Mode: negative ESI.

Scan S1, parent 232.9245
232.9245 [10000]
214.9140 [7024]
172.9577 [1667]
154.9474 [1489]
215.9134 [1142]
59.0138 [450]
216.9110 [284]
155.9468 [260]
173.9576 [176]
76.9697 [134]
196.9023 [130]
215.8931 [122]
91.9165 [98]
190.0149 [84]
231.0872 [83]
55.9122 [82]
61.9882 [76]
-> Reads as inorganic or metal-containing ion. Confidence 0.80. RT 8.9 min. Collision energy 30.

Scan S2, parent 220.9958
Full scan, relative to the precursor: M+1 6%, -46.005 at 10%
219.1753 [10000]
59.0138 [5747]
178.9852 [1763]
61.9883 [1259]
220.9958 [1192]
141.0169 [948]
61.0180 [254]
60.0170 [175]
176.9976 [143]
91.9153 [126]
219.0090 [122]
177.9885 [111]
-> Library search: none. Formula: undetermined. Losses from the precursor: C2H2O to 178.9852. Fragments with one fitting formula: 59.0138 C2H3O2-. RT 9.0 min. Collision energy 30.

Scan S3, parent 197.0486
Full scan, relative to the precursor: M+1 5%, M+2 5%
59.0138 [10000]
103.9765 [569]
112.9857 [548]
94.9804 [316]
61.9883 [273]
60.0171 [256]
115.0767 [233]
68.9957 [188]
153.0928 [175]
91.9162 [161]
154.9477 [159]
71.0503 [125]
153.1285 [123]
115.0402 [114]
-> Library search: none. Candidate ion formulas, none certain: C6H13O5S-, score 0.85. If right, neutral C6H14O5S, [M-H]-. Fragments with one fitting formula: 59.0138 C2H3O2-. RT 9.0 min. Collision energy 30.

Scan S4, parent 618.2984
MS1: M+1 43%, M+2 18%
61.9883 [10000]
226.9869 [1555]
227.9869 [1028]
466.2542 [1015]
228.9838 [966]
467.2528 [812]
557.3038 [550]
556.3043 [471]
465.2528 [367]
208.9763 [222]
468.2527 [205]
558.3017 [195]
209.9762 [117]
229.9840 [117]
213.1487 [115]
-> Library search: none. Candidate ion formulas, none certain: C33H43F3N3O3S-, score 0.34. RT 9.0 min. Collision energy 30.

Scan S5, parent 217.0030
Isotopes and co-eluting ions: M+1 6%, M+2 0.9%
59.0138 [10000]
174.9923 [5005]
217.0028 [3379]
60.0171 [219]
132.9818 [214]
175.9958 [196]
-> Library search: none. Formula: undetermined. Losses from the precursor: C2H2O to 174.9923. Fragments with one fitting formula: 59.0138 C2H3O2-. RT 9.0 min. Collision energy 30.

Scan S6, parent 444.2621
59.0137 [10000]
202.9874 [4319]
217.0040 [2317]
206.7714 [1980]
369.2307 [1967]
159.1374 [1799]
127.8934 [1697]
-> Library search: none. Formula: undetermined. Losses from the precursor: C2H5NO2 to 369.2307. Fragments with one fitting formula: 59.0137 C2H3O2-. RT 9.0 min. Collision energy 30.

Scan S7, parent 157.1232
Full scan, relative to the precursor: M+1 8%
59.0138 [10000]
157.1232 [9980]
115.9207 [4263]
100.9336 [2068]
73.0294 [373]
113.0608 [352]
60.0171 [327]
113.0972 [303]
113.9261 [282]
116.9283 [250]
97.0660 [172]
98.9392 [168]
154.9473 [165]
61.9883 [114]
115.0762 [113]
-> Ion C9H17O2-, likely [M-H]- of C9H18O2; structure open. Confidence 0.75. RT 9.0 min. Collision energy 30.
Peak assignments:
- 59.0138: C2H3O2- loss of C7H14
- 157.1232: C9H17O2- (precursor)

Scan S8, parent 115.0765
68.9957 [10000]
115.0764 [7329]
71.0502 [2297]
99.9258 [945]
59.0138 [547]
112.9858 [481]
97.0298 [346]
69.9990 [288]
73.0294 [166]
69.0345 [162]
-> Ion C6H11O2-, likely [M-H]- of C6H12O2; structure open. RT 9.0 min. Collision energy 30.

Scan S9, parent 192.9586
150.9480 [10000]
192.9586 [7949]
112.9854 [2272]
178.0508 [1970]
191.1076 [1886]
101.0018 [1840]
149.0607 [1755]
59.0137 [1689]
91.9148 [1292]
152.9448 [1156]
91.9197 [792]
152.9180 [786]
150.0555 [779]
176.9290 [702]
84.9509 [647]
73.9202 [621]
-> Likely calcium adduct ion: CaC4H6O4Cl-. Confidence 0.50. RT 9.0 min. Collision energy 30.

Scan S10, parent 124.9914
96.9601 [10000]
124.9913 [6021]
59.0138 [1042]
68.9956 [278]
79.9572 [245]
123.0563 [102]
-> [M-H]- of C2H6O4S, probably Ethyl sulfate, CCOS(=O)(=O)O. Confidence 0.88. RT 9.0 min. Collision energy 30.
Chance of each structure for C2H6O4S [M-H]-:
- 0.88 Ethyl sulfate, CCOS(=O)(=O)O
- 0.12 not listed
Peak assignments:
- 59.0138: C2H3O2- loss of H2O2S
- 96.9601: HO4S- hydrogen sulfate
- 124.9913: C2H5O4S- (precursor)

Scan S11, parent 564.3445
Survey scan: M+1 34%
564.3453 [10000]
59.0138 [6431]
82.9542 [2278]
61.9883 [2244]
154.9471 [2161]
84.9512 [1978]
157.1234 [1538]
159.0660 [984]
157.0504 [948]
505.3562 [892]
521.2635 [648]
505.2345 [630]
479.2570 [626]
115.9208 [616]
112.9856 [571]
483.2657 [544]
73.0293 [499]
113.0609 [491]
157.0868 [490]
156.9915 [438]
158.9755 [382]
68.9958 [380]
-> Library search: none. Formula: undetermined. Fragments with one fitting formula: 159.0660 C7H11O4-, 157.1234 C9H17O2-, 157.0868 C8H13O3-, 157.0504 C7H9O4-, 113.0609 C6H9O2-, 73.0293 C3H5O2-, 59.0138 C2H3O2-. RT 9.0 min. Collision energy 30.

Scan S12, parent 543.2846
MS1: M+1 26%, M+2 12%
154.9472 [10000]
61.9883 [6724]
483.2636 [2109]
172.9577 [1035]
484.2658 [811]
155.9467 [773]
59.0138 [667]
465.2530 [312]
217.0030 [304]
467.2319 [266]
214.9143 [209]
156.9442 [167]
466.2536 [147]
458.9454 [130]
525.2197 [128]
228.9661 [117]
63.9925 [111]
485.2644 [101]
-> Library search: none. Candidate ion formulas, none certain: C27H48N2O3PS2-, score 0.68. Losses from the precursor: C2H4O2 to 483.2636. Fragments with one fitting formula: 59.0138 C2H3O2-. RT 9.1 min. Collision energy 30.

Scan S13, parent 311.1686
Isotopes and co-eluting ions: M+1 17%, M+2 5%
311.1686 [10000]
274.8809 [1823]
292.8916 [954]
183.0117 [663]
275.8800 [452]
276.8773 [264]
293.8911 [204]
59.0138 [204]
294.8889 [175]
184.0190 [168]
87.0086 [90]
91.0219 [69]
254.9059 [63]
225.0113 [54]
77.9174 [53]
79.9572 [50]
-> Ion C17H27O3S-, likely [M-H]- of C17H28O3S; structure open. RT 9.1 min. Collision energy 30.

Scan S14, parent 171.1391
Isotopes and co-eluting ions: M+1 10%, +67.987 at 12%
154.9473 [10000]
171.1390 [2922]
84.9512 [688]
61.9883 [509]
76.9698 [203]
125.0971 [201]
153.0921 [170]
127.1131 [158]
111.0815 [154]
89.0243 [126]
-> Ion C10H19O2-, likely [M-H]- of C10H20O2; structure open. Much of the strong signal is not assigned to this ion. RT 9.1 min. Collision energy 30.

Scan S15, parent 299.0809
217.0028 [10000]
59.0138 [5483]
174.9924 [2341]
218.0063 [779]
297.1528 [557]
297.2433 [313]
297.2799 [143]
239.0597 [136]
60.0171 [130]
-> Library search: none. Candidate ion formulas, none certain: C10H19O8S-, score 0.88. Under C10H19O8S-: assigned ions: 217.0028 C4H9O8S-, 174.9924 C2H7O7S-, 59.0138 C2H3O2-. The spectrum may be mixed. RT 9.1 min. Collision energy 30.

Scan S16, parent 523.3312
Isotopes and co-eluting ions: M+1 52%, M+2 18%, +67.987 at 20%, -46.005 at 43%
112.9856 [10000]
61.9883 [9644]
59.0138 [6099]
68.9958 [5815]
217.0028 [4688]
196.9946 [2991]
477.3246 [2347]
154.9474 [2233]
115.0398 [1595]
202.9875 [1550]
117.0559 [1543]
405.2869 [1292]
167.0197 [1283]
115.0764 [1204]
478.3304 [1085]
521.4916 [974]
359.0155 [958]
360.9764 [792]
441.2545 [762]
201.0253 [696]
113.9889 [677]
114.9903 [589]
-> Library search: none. Formula: undetermined. Losses from the precursor: CH2O2 to 477.3246. Fragments with one fitting formula: 117.0559 C5H9O3-, 115.0764 C6H11O2-, 115.0398 C5H7O3-, 59.0138 C2H3O2-. RT 9.1 min. Collision energy 30.

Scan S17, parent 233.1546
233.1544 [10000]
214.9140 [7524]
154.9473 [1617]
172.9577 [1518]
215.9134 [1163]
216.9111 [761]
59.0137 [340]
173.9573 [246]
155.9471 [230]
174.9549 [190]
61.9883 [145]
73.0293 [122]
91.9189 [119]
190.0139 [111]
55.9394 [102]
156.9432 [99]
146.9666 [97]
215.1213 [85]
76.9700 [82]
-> Reads as inorganic or metal-containing ion. Confidence 0.80. The spectrum may be mixed. RT 9.2 min. Collision energy 30.

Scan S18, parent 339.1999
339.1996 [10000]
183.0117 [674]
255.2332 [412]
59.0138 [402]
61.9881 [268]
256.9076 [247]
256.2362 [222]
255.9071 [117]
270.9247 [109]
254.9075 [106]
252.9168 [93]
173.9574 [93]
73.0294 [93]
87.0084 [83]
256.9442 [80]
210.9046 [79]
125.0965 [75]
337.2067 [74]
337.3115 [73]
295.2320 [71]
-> Ion formula probably C19H31O3S-. RT 9.2 min. Collision energy 30.

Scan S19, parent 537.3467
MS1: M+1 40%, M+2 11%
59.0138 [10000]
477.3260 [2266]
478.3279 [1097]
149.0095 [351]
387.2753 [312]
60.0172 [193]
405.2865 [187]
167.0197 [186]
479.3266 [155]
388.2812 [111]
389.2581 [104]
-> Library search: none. Candidate ion formulas, none certain: C27H53O8S-, score 0.24. Losses from the precursor: C2H4O2 to 477.3260. Fragments with one fitting formula: 59.0138 C2H3O2-. RT 9.2 min. Collision energy 30.

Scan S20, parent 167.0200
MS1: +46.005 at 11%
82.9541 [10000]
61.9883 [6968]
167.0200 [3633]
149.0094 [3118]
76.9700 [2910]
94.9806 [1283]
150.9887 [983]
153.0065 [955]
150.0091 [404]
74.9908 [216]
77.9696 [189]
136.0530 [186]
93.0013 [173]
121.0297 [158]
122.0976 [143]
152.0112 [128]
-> Likely magnesium adduct ion: MgC3H10NO3Cl-. Confidence 0.72. RT 9.2 min. Collision energy 30.

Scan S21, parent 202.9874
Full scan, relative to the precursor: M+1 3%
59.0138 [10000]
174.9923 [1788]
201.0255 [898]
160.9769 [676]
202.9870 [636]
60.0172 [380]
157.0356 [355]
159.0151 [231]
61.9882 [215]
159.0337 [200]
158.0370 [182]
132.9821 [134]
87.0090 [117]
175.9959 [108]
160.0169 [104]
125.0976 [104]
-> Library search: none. Candidate ion formulas, none certain: C3H9O6P2-, score 0.23. Losses from the precursor: CO to 174.9923. Fragments with one fitting formula: 59.0138 C2H3O2-. RT 9.2 min. Collision energy 30.

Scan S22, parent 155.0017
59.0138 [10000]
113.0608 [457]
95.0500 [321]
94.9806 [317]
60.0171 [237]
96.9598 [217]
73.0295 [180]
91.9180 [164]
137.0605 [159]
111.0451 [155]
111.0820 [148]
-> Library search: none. Candidate ion formulas, none certain: C3H7O5S-, score 0.58. If right, neutral C3H8O5S, [M-H]-. Fragments with one fitting formula: 59.0138 C2H3O2-. RT 9.3 min. Collision energy 30.

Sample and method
Sample origin: Homo sapiens
MS platform: Thermo Q Exactive Orbitrap
Clinical group: healthy control
Treatment: ayahuasca
Material: blood serum
Sample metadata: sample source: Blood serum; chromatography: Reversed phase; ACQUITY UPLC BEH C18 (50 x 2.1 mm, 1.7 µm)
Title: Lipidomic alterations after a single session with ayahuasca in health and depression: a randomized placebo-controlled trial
